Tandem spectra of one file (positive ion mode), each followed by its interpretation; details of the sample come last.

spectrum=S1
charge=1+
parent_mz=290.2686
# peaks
50.9618 [28]
56.0500 [35] [C3H6N+]
58.0658 [41] [C3H8N+]
74.0604 [37] [C3H8NO+]
88.0755 [65] [C4H10NO+]
100.1033 [28]
117.0910 [31] [C6H13O2+]
122.0814 [65] [C4H12NO3+]
137.8386 [29]
161.1327 [30]
211.8229 [31]
242.2477 [368] [C15H32NO+ (loss of CH4O2)]
273.1838 [70]
290.2700 [1000] [C16H36NO3+ (precursor)]
Annotation: C16H36NO3+; most likely C16H35NO3 as [M+H]+. No structure assigned. Elutes at 5.1 min.

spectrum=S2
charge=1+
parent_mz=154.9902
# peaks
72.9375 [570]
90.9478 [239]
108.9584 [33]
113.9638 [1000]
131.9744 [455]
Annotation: Reads as inorganic or metal-containing ion. Elutes at 5.1 min.

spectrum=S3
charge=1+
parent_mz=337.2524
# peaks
81.0701 [168] [C6H9+]
85.0652 [92] [C5H9O+]
95.0857 [474] [C7H11+]
107.0857 [143] [C8H11+]
109.1019 [96] [C8H13+]
119.0859 [258] [C9H11+]
131.0860 [102] [C10H11+]
145.1014 [271] [C11H13+]
157.1013 [130] [C12H13+]
169.1016 [125] [C13H13+]
173.1325 [139] [C13H17+]
199.1480 [98] [C15H19+]
209.1326 [137] [C16H17+]
210.1372 [99]
211.1475 [94] [C16H19+]
223.1476 [112] [C17H19+]
225.1636 [276] [C17H21+]
226.1674 [154]
229.1581 [103] [C16H21O+]
237.1639 [138] [C18H21+]
238.1674 [256]
255.1750 [113] [C18H23O+ (loss of C6H10)]
256.1776 [326]
282.1942 [114]
319.2404 [285]
320.2463 [1000]
321.2559 [506]
337.2511 [484] [C24H33O+ (precursor)]
Annotation: Tentative composition C24H33O+. This scan alone may not settle the call. Elutes at 5.1 min.

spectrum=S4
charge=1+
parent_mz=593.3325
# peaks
124.0757 [128] [C7H10NO+]
180.1022 [1000] [C10H14NO2+]
303.1700 [468] [C17H23N2O3+]
343.1659 [24]
Annotation: [M+H]+ of C33H44N4O6; best candidate, uncertain: Urobilinogen, CCC1=C(C)C(Cc2[nH]c(Cc3[nH]c(CC4NC(=O)C(C)=C4CC)c(C)c3CCC(=O)O)c(CCC(=O)O)c2C)NC1=O. Likely class: Tetrapyrroles and derivatives. Elutes at 5.2 min.
Structure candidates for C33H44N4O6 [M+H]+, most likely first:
- Urobilinogen, CCC1=C(C)C(Cc2[nH]c(Cc3[nH]c(CC4NC(=O)C(C)=C4CC)c(C)c3CCC(=O)O)c(CCC(=O)O)c2C)NC1=O: 70%
- CCC1=C(C)C(Cc2[nH]c(Cc3[nH]c(CC4NC(=O)C(CC)=C4C)c(C)c3CCC(=O)O)c(CCC(=O)O)c2C)NC1=O: 6%
- not listed: 24%

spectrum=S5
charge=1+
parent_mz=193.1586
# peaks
57.0339 [49] [C3H5O+]
58.0657 [102]
59.9741 [39]
67.0545 [80] [C5H7+]
79.0545 [76] [C6H7+]
81.0702 [203] [C6H9+]
83.0858 [54] [C6H11+]
85.0645 [44] [C5H9O+]
91.0545 [107] [C7H7+]
93.0699 [182] [C7H9+]
95.0856 [334] [C7H11+ (loss of C6H10O)]
105.0700 [263] [C8H9+ (loss of C5H12O)]
107.0855 [121] [C8H11+ (loss of C5H10O)]
109.1012 [188] [C8H13+ (loss of C5H8O)]
119.0856 [368] [C9H11+ (loss of C4H10O)]
121.1014 [97] [C9H13+ (loss of C4H8O)]
133.1013 [416] [C10H13+ (loss of C3H8O)]
135.0441 [573]
147.1173 [300] [C11H15+ (loss of C2H6O)]
149.1335 [72] [C11H17+ (loss of C2H4O)]
175.1481 [1000] [C13H19+ (loss of H2O)]
193.1589 [947] [C13H21O+ (precursor)]
Annotation: C13H21O+; most likely C13H20O as [M+H]+. No structure assigned. Elutes at 5.2 min.

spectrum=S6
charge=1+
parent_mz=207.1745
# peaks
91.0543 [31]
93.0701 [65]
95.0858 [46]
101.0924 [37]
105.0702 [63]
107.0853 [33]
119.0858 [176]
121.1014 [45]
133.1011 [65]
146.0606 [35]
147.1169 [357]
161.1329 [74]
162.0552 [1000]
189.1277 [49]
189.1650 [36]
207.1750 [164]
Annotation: Composition C14H23O+; not identified further. Some main peaks are unassigned, so the spectrum may be mixed. Elutes at 5.2 min.

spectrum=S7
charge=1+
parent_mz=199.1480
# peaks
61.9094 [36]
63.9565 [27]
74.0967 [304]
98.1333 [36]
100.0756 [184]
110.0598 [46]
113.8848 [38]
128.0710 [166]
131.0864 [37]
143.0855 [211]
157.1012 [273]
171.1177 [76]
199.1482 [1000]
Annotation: Composition C15H19+; not identified further. This scan alone may not settle the call. Elutes at 5.3 min.

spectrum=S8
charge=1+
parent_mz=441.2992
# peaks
60.0812 [140]
67.0545 [67] [C5H7+]
69.0704 [117] [C5H9+]
71.0371 [59]
83.0853 [108] [C6H11+]
85.0286 [1000] [C4H5O2+]
95.0857 [358] [C7H11+]
107.0859 [131] [C8H11+]
119.0849 [90] [C9H11+]
121.1008 [97] [C9H13+]
123.1171 [75] [C9H15+]
124.1087 [79]
127.1162 [69]
133.1011 [79] [C10H13+]
135.1172 [87] [C10H15+]
149.0958 [99] [C10H13O+]
159.1176 [84] [C12H15+]
175.1475 [166] [C13H19+]
249.1885 [89]
441.2993 [123] [C28H41O4+ (precursor)]
Annotation: C28H41O4+; most likely C28H40O4 as [M+H]+. No structure assigned. This scan alone may not settle the call. Elutes at 5.3 min.

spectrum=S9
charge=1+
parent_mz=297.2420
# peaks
55.0548 [135] [C4H7+]
67.0546 [490] [C5H7+]
69.0702 [270] [C5H9+]
71.0495 [168] [C4H7O+]
79.0545 [130] [C6H7+]
81.0701 [886] [C6H9+]
83.0857 [190] [C6H11+]
85.0650 [154] [C5H9O+]
93.0700 [255] [C7H9+]
95.0856 [1000] [C7H11+]
97.0649 [99] [C6H9O+]
97.1013 [181] [C7H13+]
105.0699 [83] [C8H9+]
107.0856 [229] [C8H11+]
109.1013 [479] [C8H13+]
119.0858 [101] [C9H11+]
121.1014 [294] [C9H13+]
123.1168 [228] [C9H15+]
133.1014 [143] [C10H13+]
135.1169 [256] [C10H15+]
137.1326 [80] [C10H17+]
147.1171 [138] [C11H15+]
149.1326 [90] [C11H17+]
161.1325 [123] [C12H17+]
243.2116 [88] [C18H27+ (loss of 3 H2O)]
261.2208 [146] [C18H29O+ (loss of 2 H2O)]
279.2319 [445] [C18H31O2+ (loss of H2O)]
297.2406 [387] [C18H33O3+ (precursor)]
Annotation: Tentatively the lipid FA 18:1;O2 (C18H34O4, [M+H-H2O]+). Elutes at 5.3 min.

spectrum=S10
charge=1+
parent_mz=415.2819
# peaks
81.0702 [61] [C6H9+]
93.0702 [55] [C7H9+]
95.0854 [133] [C7H11+]
97.1011 [41] [C7H13+]
105.0701 [44] [C8H9+]
107.0857 [123] [C8H11+]
109.1014 [62] [C8H13+]
119.0859 [43] [C9H11+]
121.1014 [57] [C9H13+]
145.1012 [65] [C11H13+]
147.1171 [118] [C11H15+]
159.1170 [35] [C12H15+]
161.1328 [47] [C12H17+]
173.1322 [35] [C13H17+]
176.1560 [30] [C13H20+•]
187.1491 [37] [C14H19+]
191.0380 [36]
213.1648 [40] [C16H21+]
223.1702 [48] [C14H23O2+]
227.1773 [45]
241.9303 [32]
303.2299 [46] [C18H32NaO2+]
397.2673 [42]
397.3134 [211]
415.2805 [1000] [C24H40NaO4+ (precursor)]
Annotation: Composition C24H40NaO4+; not identified further. Likely class: Steroids and steroid derivatives. Elutes at 5.3 min.

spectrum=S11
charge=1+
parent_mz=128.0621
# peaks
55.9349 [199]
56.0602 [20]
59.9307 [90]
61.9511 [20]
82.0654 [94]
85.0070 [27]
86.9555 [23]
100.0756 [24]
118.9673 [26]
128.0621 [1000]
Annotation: Reads as inorganic or metal-containing ion. Elutes at 5.4 min.

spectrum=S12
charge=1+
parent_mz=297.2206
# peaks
59.0859 [16] [C4H11+]
67.0549 [30] [C5H7+]
81.0701 [132] [C6H9+]
85.0647 [18] [C5H9O+]
89.9972 [18]
91.0541 [26] [C7H7+]
93.0695 [29] [C7H9+]
95.0857 [81] [C7H11+]
105.0703 [92] [C8H9+]
107.0854 [37] [C8H11+]
109.1012 [35] [C8H13+]
119.0858 [35] [C9H11+]
131.0855 [38] [C10H11+]
133.1015 [205] [C10H13+]
135.1171 [40] [C10H15+]
145.1016 [43] [C11H13+]
147.1172 [85] [C11H15+]
149.0964 [38] [C10H13O+]
157.1017 [33] [C12H13+]
159.1170 [33] [C12H15+]
171.1168 [28] [C13H15+]
173.1324 [25] [C13H17+]
185.1325 [29] [C14H17+]
251.1770 [22]
279.2096 [191]
297.2210 [1000] [C21H29O+ (precursor)]
Annotation: Tentative composition C21H29O+. Elutes at 5.4 min.
Structure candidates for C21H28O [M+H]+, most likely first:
- C#CC1(O)CCC2C3CC=C4C=CCCC4C3CCC21CC: 11%
- not listed: 89%

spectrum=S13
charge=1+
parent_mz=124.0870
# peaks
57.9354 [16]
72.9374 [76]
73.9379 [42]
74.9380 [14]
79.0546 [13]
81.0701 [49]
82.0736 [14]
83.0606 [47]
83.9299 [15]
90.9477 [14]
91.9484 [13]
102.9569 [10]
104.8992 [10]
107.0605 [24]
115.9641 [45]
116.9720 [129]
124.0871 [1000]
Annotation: Composition C6H10N3+; not identified further. Elutes at 5.5 min.

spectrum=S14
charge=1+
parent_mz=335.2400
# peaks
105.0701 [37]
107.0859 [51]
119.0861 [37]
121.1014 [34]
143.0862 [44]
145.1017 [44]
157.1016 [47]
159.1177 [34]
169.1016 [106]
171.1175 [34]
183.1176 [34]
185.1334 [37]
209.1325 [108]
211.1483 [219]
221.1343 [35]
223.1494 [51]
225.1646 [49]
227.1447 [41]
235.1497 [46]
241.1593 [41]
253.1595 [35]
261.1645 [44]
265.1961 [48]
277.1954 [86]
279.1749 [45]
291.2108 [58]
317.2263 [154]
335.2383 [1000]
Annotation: Low-mass fragments fit 159.1177 C12H15+, 145.1017 C11H13+, 121.1014 C9H13+, 119.0861 C9H11+, 107.0859 C8H11+, 105.0701 C8H9+. Elutes at 5.5 min.

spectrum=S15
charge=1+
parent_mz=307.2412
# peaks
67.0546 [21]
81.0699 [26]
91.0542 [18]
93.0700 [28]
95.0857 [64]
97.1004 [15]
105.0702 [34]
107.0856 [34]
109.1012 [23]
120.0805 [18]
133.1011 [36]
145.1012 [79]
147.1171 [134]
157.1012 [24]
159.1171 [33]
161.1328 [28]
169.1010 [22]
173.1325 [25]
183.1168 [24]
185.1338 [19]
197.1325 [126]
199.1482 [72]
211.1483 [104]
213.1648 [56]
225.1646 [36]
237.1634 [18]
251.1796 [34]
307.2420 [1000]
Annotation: Formula candidates: C23H31+ (100% of fragment height). If C23H31+: fragments: 251.1796 C19H23+, 237.1634 C18H21+, 225.1646 C17H21+, 213.1648 C16H21+, 211.1483 C16H19+, 199.1482 C15H19+, 197.1325 C15H17+, 183.1168 C14H15+, 173.1325 C13H17+, 169.1010 C13H13+, 161.1328 C12H17+, 159.1171 C12H15+, 157.1012 C12H13+, 147.1171 C11H15+, 145.1012 C11H13+, 133.1011 C10H13+, 109.1012 C8H13+, 107.0856 C8H11+, 105.0702 C8H9+, 97.1004 C7H13+, 95.0857 C7H11+, 93.0700 C7H9+, 91.0542 C7H7+, 81.0699 C6H9+, 67.0546 C5H7+. Mass differences fit C4H8 to 251.1796. Elutes at 5.5 min.

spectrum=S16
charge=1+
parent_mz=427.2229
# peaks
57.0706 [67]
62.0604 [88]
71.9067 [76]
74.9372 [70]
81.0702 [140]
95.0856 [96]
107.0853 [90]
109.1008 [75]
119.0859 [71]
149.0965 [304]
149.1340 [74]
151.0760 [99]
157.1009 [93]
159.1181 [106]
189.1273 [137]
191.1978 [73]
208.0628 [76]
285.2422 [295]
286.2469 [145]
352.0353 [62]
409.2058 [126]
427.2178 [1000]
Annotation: Low-mass fragments fit 157.1009 C12H13+, 151.0760 C9H11O2+, 149.0965 C10H13O+, 119.0859 C9H11+, 109.1008 C8H13+, 107.0853 C8H11+, 95.0856 C7H11+, 81.0702 C6H9+, 62.0604 C2H8NO+, 57.0706 C4H9+. Elutes at 5.5 min.

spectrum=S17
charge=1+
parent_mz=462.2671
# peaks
81.0700 [58] [C6H9+]
95.0857 [76] [C7H11+]
105.0700 [60] [C8H9+]
107.0855 [63] [C8H11+]
119.0859 [82] [C9H11+]
126.0220 [1000] [C2H8NO3S+]
131.0853 [139] [C10H11+]
133.1013 [48] [C10H13+]
135.1167 [51] [C10H15+]
145.1014 [135] [C11H13+]
157.1019 [152] [C12H13+]
159.1170 [201] [C12H15+]
161.1333 [55] [C12H17+]
171.1164 [50] [C13H15+]
183.1176 [58] [C14H15+]
185.1322 [157] [C14H17+]
199.1488 [157] [C15H19+]
208.0644 [287] [C7H14NO4S+]
209.1326 [434] [C16H17+]
211.1486 [55] [C16H19+]
213.1643 [278] [C16H21+]
225.1640 [57] [C17H21+]
227.1422 [261]
227.1795 [191] [C17H23+]
241.1954 [55] [C18H25+]
319.2424 [357] [C24H31+]
337.2529 [662] [C24H33O+]
462.2681 [619] [C26H40NO4S+ (precursor)]
Annotation: Tentative composition C26H40NO4S+. Elutes at 5.5 min.

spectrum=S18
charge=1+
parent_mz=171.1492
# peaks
55.0548 [49] [C4H7+]
72.0447 [610] [C3H6NO+ (loss of C6H13N)]
72.9375 [52]
76.9339 [52]
83.0858 [102] [C6H11+ (loss of C3H8N2O)]
89.0710 [675] [C3H9N2O+ (loss of C6H10)]
103.0263 [46]
116.9720 [202]
130.9660 [80]
143.0856 [98]
148.9774 [241]
156.0938 [259]
171.1493 [1000] [C9H19N2O+ (precursor)]
Annotation: [M+H]+ of C9H18N2O; best candidate, uncertain: 3-Cyclohexyl-1,1-dimethylurea, CN(C)C(=O)NC1CCCCC1. Elutes at 5.6 min.
Structure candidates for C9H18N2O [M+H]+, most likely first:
- 3-Cyclohexyl-1,1-dimethylurea, CN(C)C(=O)NC1CCCCC1: 54%
- not listed: 46%

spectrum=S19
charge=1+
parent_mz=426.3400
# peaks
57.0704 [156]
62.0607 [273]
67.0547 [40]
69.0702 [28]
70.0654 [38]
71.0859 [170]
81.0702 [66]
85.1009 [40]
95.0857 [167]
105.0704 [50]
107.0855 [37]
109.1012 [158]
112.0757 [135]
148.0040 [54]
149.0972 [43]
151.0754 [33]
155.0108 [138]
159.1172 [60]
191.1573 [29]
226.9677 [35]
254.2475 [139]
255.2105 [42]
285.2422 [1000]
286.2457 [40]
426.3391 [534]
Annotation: Low-mass fragments fit 159.1172 C12H15+, 112.0757 C6H10NO+, 109.1012 C8H13+, 95.0857 C7H11+, 81.0702 C6H9+, 71.0859 C5H11+, 62.0607 C2H8NO+, 57.0704 C4H9+. Elutes at 5.6 min.

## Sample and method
Organism or sample type: Mus musculus
Acquired on: Q Exactive
Study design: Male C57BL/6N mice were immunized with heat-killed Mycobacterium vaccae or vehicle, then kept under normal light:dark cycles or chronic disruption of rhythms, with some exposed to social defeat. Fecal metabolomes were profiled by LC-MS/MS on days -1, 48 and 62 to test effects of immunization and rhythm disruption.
This injection: strain: C57BL/6N; latitude and longitude as deposited: 40.10 N, 107.25 W; setting: normal light:dark cycle; material: feces; time: day 62; treatment: vehicle (borate-buffered saline); method: C18 reverse phase, positive mode, Q Exactive; social defeat: SHC
Project: ONR Primary - Stool
